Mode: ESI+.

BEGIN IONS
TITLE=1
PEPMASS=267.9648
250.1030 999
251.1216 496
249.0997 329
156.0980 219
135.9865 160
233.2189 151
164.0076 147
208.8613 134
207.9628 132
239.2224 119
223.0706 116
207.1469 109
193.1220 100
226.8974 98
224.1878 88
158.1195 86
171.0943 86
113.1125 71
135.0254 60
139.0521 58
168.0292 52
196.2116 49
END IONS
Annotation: Likely inorganic or metal-containing ion. A better scan would help confirm this. Retention time: 238 s.

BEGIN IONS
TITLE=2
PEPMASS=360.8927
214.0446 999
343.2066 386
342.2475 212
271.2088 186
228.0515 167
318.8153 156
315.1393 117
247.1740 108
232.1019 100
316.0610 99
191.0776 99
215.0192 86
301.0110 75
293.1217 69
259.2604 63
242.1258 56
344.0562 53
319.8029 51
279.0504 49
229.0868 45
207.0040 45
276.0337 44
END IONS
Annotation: Likely inorganic or metal-containing ion. A better scan would help confirm this. Retention time: 241 s.

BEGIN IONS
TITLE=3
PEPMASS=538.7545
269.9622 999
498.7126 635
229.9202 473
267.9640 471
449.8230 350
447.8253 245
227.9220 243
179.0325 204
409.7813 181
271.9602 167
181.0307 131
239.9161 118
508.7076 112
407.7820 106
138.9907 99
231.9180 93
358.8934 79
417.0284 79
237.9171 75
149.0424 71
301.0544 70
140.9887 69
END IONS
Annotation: Likely inorganic or metal-containing ion. Retention time: 248 s.

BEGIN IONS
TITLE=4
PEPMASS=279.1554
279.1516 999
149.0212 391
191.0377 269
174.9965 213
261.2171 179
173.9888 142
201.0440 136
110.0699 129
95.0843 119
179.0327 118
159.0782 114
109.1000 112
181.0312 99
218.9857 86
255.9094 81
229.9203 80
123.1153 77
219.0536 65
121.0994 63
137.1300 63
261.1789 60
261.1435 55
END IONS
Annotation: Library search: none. No confident formula. Neutral losses: H2O to 261.1435. Retention time: 258 s.

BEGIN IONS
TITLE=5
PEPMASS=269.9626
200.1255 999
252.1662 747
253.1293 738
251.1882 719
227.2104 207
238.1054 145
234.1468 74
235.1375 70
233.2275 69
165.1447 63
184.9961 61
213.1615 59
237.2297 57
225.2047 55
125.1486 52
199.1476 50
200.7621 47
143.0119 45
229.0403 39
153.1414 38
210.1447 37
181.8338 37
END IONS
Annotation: Likely inorganic or metal-containing ion. A better scan would help confirm this. Retention time: 266 s.

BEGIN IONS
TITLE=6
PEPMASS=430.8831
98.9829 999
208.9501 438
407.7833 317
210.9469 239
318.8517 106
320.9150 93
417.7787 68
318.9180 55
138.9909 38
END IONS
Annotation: Likely inorganic or metal-containing ion. Retention time: 270 s.

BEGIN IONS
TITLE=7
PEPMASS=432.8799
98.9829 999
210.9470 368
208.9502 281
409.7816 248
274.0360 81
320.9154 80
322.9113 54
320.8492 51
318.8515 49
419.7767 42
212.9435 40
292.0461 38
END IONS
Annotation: Likely inorganic or metal-containing ion. Retention time: 273 s.

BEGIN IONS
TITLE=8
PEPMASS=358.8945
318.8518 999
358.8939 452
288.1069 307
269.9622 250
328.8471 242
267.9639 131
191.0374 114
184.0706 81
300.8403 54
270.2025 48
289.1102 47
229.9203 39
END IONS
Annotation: Likely inorganic or metal-containing ion. Retention time: 282 s.

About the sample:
Sample origin: Homo sapiens
Instrument: LTQ Orbitrap Velos
Preparation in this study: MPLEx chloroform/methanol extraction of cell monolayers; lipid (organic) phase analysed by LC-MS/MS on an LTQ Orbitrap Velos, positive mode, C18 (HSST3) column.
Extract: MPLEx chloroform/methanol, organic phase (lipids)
Strain: Calu-3
Method: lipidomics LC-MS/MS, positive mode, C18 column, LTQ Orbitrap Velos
Treatment: mock infection
Material: cultured lung cells, lipid extract
Time: 0 h
Study: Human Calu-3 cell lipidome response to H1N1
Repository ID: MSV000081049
